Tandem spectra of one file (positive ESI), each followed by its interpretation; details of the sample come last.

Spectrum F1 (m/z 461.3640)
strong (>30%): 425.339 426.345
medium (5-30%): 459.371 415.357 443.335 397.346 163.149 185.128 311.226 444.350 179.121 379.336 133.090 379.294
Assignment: Best ion formula, uncertain: C29H49O4+. This scan alone may not settle the call. Retention time: 433 s.

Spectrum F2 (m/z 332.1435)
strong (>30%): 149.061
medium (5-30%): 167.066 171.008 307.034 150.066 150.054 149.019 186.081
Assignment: Tentative formulas, best first: C13H22N3O7+ (score 0.18, explains 81%). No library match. Retention time: 130 s.

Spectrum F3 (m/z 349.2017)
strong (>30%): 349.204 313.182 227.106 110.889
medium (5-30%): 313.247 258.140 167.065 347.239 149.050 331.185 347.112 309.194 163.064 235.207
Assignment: Best ion formula, uncertain: C20H29O5+. This scan alone may not settle the call. Much of the strong signal is not assigned to this ion. Retention time: 290 s.

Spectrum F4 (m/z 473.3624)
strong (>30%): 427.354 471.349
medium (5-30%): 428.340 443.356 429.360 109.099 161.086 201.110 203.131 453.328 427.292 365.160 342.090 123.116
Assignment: Best ion formula, uncertain: C30H49O4+. Much of the strong signal is not assigned to this ion. Retention time: 479 s.

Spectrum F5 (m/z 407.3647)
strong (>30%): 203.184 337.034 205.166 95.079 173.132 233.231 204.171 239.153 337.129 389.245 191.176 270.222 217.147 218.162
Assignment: Best ion formula, uncertain: C30H47+. This scan alone may not settle the call. Much of the strong signal is not assigned to this ion. Retention time: 548 s.

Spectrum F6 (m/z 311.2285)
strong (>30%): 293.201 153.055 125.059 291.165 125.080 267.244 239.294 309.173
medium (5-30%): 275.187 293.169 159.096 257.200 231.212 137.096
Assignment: Neutral losses: 3 H2O to 257.200. No formula scored well. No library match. Retention time: 353 s.

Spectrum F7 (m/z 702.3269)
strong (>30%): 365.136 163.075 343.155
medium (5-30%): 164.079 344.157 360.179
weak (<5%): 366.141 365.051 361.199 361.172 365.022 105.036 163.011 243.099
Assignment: [2M+NH4]+ of C20H22O5; best candidate, uncertain: Di(propylene glycol) dibenzoate, CC(COCC(C)OC(=O)c1ccccc1)OC(=O)c1ccccc1. This ion alone may not settle the call. Retention time: 371 s.
Fragment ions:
- 163.075 = C10H11O2+
- 343.155 = C20H23O5+
- 360.179 = C20H26NO5+

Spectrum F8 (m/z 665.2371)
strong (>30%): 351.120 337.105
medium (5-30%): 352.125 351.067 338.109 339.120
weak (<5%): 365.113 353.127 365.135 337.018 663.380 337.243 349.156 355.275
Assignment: Tentative formulas, best first: C27H41N2O17+ (score 0.10, explains 91%). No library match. Retention time: 345 s.

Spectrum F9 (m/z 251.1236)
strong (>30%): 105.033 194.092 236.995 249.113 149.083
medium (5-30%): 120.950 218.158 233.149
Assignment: The ion is C12H20NaO4+. This ion alone may not settle the call. Retention time: 232 s.

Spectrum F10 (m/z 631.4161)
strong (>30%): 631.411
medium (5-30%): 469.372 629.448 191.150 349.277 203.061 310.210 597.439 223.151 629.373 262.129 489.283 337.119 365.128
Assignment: Best ion formula, uncertain: C35H60NaO8+. This ion alone may not settle the call. Retention time: 443 s.

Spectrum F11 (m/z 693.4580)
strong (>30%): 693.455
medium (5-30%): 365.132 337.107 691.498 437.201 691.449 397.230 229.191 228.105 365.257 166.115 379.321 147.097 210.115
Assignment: Best ion formula, uncertain: C37H66NaO10+. This ion alone may not settle the call. Retention time: 492 s.

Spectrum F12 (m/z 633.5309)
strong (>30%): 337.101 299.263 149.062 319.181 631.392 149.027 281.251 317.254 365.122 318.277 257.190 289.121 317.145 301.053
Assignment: The ion is C36H73O8+. This scan alone may not settle the call. Much of the strong signal is not assigned to this ion. Retention time: 330 s.

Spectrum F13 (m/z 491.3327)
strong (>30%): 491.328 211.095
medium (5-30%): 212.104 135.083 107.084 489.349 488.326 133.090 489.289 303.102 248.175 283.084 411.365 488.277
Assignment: Neutral losses: HPO3 to 411.365. No formula scored well. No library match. Retention time: 432 s.

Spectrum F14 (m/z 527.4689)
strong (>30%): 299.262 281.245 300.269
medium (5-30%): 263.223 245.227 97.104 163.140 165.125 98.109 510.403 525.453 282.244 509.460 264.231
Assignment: Best ion formula, uncertain: C32H63O5+. This scan alone may not settle the call. Retention time: 545 s.

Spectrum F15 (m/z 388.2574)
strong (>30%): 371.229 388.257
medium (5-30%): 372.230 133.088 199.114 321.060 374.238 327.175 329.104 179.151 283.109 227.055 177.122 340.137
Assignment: Best ion formula, uncertain: C16H38NO9+. This scan alone may not settle the call. Retention time: 147 s.

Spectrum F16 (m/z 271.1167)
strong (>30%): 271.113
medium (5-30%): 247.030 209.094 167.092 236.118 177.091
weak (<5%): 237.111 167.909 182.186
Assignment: The ion is C11H20NaO6+. This ion alone may not settle the call. Retention time: 157 s.

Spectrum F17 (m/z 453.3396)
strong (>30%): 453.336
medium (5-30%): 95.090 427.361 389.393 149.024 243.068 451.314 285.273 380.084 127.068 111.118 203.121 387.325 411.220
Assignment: Best ion formula, uncertain: C30H45O3+. This scan alone may not settle the call. Much of the strong signal is not assigned to this ion. Retention time: 480 s.

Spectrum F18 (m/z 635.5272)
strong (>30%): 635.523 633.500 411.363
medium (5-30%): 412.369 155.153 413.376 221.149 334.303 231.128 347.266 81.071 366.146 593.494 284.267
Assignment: Best ion formula, uncertain: C39H71O6+. This scan alone may not settle the call. Retention time: 566 s.

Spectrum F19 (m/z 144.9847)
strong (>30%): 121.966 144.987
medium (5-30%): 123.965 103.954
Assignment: Likely inorganic or metal-containing ion. This scan alone may not settle the call. Retention time: 565 s.

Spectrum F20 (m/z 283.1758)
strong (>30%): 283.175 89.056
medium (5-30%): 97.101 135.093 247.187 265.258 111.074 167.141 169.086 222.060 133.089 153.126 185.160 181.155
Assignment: Best ion formula, uncertain: C12H27O7+. This scan alone may not settle the call. Retention time: 128 s.

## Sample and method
Sample origin: Homo sapiens
Acquired on: maXis
Study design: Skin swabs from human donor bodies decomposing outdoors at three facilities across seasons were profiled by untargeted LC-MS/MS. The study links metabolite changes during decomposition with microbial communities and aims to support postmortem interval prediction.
Extract: 80% methanol
Clinical group: deceased
Treatment: decomposition of donor body outdoors
Method: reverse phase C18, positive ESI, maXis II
Material: skin swab
Dataset: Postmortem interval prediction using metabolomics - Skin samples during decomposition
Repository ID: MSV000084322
